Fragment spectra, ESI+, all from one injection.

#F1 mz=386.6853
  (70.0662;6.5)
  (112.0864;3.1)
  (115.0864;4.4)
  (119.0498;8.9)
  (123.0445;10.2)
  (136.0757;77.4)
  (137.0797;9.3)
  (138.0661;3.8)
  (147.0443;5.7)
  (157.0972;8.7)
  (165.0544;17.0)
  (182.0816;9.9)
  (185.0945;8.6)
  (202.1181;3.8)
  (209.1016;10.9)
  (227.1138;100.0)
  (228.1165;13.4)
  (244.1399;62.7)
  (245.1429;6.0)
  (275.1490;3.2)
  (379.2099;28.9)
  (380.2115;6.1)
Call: Small ions: 157.0972 C7H13N2O2+, 136.0757 C8H10NO+, 123.0445 C7H7O2+. Often a marker: 136.0757 (tyrosine immonium); isomers are possible. Observed at 151 s.

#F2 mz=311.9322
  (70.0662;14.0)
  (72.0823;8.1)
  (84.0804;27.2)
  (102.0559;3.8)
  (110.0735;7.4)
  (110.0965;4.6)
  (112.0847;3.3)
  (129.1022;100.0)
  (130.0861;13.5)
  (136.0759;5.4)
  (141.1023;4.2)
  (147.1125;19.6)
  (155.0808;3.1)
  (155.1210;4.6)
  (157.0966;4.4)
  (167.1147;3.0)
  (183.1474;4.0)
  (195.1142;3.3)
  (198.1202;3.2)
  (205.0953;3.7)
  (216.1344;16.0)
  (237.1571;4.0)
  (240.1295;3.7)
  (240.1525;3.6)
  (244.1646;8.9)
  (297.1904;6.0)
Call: Small ions: 84.0804 C5H10N+. Often a marker: 84.0804 (lysine or pipecolate immonium); isomers are possible. Observed at 148 s.

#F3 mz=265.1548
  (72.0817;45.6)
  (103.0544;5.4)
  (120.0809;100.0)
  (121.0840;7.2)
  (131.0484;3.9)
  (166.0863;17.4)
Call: Likely formula C14H20N2O3 ([M+H]+, ion C14H21N2O3+). Class: Carboxylic acids and derivatives. Confidence 1.00. Observed at 133 s.
Possible structures for C14H20N2O3 [M+H]+ (probability): Valylphenylalanine, CC(C)C(N)C(=O)NC(Cc1ccccc1)C(=O)O 10%; not listed 90%
Peaks: 72.0817 C4H10N+; 103.0544 C8H7+; 166.0863 C9H12NO2+ loss of C5H9NO

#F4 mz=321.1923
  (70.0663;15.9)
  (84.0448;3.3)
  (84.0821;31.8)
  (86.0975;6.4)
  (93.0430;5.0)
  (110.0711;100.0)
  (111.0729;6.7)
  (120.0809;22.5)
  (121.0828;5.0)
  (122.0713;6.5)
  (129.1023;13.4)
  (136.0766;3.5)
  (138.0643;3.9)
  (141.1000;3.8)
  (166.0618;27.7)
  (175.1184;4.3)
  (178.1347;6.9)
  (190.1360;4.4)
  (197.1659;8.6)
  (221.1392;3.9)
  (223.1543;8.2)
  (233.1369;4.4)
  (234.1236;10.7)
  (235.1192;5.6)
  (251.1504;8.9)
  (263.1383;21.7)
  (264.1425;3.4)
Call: Small ions: 122.0713 C6H8N3+, 110.0711 C5H8N3+. Often a marker: 110.0711 (histidine immonium); isomers are possible. Observed at 153 s.

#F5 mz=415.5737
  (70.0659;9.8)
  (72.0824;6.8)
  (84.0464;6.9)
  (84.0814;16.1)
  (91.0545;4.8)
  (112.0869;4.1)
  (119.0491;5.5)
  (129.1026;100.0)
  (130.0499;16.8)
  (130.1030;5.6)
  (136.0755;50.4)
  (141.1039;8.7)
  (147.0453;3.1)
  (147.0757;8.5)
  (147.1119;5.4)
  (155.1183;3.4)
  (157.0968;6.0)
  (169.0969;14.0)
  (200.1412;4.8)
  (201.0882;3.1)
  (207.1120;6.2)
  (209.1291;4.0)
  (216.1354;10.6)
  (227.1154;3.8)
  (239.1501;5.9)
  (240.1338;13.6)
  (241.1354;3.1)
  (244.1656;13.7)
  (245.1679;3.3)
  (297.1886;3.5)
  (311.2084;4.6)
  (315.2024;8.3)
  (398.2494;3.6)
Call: Small ions: 169.0969 C8H13N2O2+, 157.0968 C7H13N2O2+, 136.0755 C8H10NO+, 130.0499 C5H8NO3+. Often a marker: 136.0755 (tyrosine immonium); isomers are possible. Observed at 146 s.

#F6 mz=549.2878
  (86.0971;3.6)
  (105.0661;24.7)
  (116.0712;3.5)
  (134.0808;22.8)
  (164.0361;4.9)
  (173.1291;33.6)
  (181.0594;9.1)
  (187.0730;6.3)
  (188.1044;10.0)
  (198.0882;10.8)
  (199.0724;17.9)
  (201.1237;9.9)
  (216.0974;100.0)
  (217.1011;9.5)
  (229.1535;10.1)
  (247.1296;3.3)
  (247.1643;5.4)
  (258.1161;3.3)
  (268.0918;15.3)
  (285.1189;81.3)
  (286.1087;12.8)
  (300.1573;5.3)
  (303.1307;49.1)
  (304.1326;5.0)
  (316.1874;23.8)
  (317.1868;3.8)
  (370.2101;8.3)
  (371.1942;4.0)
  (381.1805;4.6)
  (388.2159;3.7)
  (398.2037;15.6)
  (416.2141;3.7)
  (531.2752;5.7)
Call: Small ions: 173.1291 C8H17N2O2+, 134.0808 C5H12NO3+, 105.0661 C3H9N2O2+. Observed at 137 s.

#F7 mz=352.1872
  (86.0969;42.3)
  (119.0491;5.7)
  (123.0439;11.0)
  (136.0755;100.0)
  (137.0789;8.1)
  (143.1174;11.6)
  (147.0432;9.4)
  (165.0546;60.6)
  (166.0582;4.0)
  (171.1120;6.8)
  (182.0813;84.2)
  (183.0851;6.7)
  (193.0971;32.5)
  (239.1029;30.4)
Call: [M+H]+ of C17H25N3O5; a weak lead is Leu-Gly-Tyr, CC(C)CC(N)C(=O)NCC(=O)NC(Cc1ccc(O)cc1)C(=O)O or something close to it. Class: Polypeptides. Confidence 0.51. Observed at 149 s.
Possible structures for C17H25N3O5 [M+H]+ (probability): Leu-Gly-Tyr, CC(C)CC(N)C(=O)NCC(=O)NC(Cc1ccc(O)cc1)C(=O)O 51%; Ile-Gly-Tyr, CCC(C)C(N)C(=O)NCC(=O)NC(Cc1ccc(O)cc1)C(=O)O 7%; Gly-Leu-Tyr, CC(C)CC(NC(=O)CN)C(=O)NC(Cc1ccc(O)cc1)C(=O)O 4%; not listed 38%
Peaks: 86.0969 C5H12N+; 119.0491 C8H7O+; 123.0439 C7H7O2+; 136.0755 C8H10NO+; 143.1174 C7H15N2O+; 165.0546 C9H9O3+; 171.1120 C8H15N2O2+; 182.0813 C9H12NO3+; 193.0971 C10H13N2O2+; 239.1029 C11H15N2O4+

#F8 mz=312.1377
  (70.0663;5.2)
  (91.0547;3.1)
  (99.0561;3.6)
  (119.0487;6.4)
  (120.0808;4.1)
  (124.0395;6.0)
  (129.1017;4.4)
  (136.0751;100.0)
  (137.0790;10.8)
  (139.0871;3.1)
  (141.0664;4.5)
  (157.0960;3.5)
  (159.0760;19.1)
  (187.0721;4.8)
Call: Small ions: 159.0760 C6H11N2O3+, 124.0395 C6H6NO2+, 119.0487 C8H7O+. Observed at 142 s.

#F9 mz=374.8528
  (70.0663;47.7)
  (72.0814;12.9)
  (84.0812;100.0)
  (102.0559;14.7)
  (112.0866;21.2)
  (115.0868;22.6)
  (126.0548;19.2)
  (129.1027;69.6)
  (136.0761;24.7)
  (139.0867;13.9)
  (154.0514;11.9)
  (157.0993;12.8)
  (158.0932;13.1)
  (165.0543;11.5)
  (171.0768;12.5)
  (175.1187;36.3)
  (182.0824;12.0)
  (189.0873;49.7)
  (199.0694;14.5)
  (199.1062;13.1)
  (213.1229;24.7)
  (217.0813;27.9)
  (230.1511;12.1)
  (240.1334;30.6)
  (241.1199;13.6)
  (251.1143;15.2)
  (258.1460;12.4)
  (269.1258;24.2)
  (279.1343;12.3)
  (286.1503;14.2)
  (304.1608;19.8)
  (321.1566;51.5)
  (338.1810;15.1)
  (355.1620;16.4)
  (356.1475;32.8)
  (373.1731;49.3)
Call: Small ions: 171.0768 C7H11N2O3+, 139.0867 C7H11N2O+, 136.0761 C8H10NO+, 126.0548 C6H8NO2+, 115.0868 C5H11N2O+, 112.0866 C5H10N3+, 84.0812 C5H10N+. Often a marker: 136.0761 (tyrosine immonium), 84.0812 (lysine or pipecolate immonium); isomers are possible. Observed at 144 s.

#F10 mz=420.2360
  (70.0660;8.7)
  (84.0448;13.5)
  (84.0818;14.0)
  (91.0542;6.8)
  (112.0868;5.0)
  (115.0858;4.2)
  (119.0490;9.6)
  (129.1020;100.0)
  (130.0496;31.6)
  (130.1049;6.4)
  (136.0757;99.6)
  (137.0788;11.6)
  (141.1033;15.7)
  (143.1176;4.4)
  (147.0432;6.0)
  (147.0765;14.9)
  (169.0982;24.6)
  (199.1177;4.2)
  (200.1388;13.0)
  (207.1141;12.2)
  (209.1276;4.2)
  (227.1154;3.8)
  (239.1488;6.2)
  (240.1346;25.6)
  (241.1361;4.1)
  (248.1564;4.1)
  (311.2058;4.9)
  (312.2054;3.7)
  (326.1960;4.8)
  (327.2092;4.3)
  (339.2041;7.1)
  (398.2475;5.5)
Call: Small ions: 147.0765 C5H11N2O3+, 136.0757 C8H10NO+, 130.0496 C5H8NO3+, 112.0868 C5H10N3+, 91.0542 C7H7+, 84.0448 C4H6NO+. Often a marker: 136.0757 (tyrosine immonium); isomers are possible. Observed at 146 s.

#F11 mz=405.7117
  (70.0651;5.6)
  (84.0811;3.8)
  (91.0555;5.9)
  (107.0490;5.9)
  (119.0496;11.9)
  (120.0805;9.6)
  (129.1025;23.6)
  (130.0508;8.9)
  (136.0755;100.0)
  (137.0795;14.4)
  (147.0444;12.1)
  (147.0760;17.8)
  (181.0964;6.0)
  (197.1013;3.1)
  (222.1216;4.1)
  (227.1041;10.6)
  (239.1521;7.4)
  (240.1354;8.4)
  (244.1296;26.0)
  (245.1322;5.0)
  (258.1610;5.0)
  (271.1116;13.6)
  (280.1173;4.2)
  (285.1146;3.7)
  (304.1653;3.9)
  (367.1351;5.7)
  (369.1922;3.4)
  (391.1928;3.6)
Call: Small ions: 147.0760 C5H11N2O3+, 136.0755 C8H10NO+, 107.0490 C7H7O+, 70.0651 C4H8N+. Often a marker: 136.0755 (tyrosine immonium); isomers are possible. Observed at 153 s.

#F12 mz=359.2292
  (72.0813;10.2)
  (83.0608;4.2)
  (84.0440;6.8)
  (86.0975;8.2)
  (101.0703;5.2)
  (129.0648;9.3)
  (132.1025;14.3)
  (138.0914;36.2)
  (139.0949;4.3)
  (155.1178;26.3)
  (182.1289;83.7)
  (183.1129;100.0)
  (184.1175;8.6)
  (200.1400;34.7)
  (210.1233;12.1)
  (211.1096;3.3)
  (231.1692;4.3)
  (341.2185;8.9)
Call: [M+H]+ of C16H30N4O5; a weak lead is Gln-Val-Leu, CC(C)CC(NC(=O)C(NC(=O)C(N)CCC(N)=O)C(C)C)C(=O)O or something close to it. Class: Carboxylic acids and derivatives. Confidence 0.52. Observed at 139 s.
Possible structures for C16H30N4O5 [M+H]+ (probability): Gln-Val-Leu, CC(C)CC(NC(=O)C(NC(=O)C(N)CCC(N)=O)C(C)C)C(=O)O 37%; Gln-Val-Ile, CCC(C)C(NC(=O)C(NC(=O)C(N)CCC(N)=O)C(C)C)C(=O)O 11%; not listed 52%
Peaks: 72.0813 C4H10N+; 83.0608 C4H7N2+; 84.0440 C4H6NO+; 101.0703 C4H9N2O+; 132.1025 C6H14NO2+; 138.0914 C8H12NO+; 155.1178 C8H15N2O+; 182.1289 C9H16N3O+; 183.1129 C9H15N2O2+; 200.1400 C9H18N3O2+; 210.1233 C10H16N3O2+; 341.2185 C16H29N4O4+ loss of H2O

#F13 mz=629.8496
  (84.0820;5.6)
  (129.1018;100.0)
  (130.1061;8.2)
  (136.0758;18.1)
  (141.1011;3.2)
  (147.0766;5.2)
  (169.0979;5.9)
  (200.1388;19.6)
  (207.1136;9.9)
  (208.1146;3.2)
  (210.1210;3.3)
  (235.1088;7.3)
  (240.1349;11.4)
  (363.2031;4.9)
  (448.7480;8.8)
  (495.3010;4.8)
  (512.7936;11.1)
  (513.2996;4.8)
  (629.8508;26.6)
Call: Small ions: 147.0766 C5H11N2O3+, 136.0758 C8H10NO+. Often a marker: 136.0758 (tyrosine immonium); isomers are possible. Observed at 148 s.

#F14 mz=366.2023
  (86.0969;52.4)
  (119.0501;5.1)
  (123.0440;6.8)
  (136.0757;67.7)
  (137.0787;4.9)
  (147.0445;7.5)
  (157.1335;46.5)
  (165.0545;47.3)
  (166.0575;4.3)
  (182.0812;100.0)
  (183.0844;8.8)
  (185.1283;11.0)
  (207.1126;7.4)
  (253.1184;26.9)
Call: Likely formula C18H27N3O5 ([M+H]+, ion C18H28N3O5+). Class: Polypeptides. Confidence 1.00. Observed at 154 s.
Possible structures for C18H27N3O5 [M+H]+ (probability): Ile-Ala-Tyr, CCC(C)C(N)C(=O)NC(C)C(=O)NC(Cc1ccc(O)cc1)C(=O)O 7%; Leu-Ala-Tyr, CC(C)CC(N)C(=O)NC(C)C(=O)NC(Cc1ccc(O)cc1)C(=O)O 6%; not listed 87%
Peaks: 86.0969 C5H12N+; 119.0501 C8H7O+; 123.0440 C7H7O2+; 136.0757 C8H10NO+; 147.0445 C9H7O2+; 157.1335 C8H17N2O+; 165.0545 C9H9O3+; 182.0812 C9H12NO3+; 185.1283 C9H17N2O2+; 207.1126 C11H15N2O2+; 253.1184 C12H17N2O4+

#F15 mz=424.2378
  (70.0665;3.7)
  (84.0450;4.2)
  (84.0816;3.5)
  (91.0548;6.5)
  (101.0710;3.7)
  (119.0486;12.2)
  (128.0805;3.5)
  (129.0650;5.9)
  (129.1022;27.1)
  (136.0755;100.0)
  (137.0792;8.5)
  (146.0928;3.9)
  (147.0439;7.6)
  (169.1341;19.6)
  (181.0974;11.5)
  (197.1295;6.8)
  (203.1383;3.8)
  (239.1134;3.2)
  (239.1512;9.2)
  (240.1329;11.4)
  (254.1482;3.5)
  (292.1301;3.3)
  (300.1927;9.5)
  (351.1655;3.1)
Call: Small ions: 169.1341 C9H17N2O+, 136.0755 C8H10NO+, 91.0548 C7H7+. Often a marker: 136.0755 (tyrosine immonium); isomers are possible. Observed at 138 s.

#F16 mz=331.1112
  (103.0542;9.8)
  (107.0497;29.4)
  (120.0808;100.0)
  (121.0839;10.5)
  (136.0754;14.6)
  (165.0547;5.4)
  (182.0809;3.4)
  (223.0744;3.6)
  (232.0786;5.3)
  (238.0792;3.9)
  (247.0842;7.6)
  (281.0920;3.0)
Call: Likely formula C17H18N2O3S ([M+H]+, ion C17H19N2O3S+). Confidence 0.77. Observed at 141 s.
Peaks: 103.0542 C8H7+; 107.0497 C7H7O+; 136.0754 C8H10NO+; 165.0547 C9H9O3+; 232.0786 C13H14NOS+ loss of C4H5NO2

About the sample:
Organism or sample type: Mus musculus
Mass spectrometer: impact
This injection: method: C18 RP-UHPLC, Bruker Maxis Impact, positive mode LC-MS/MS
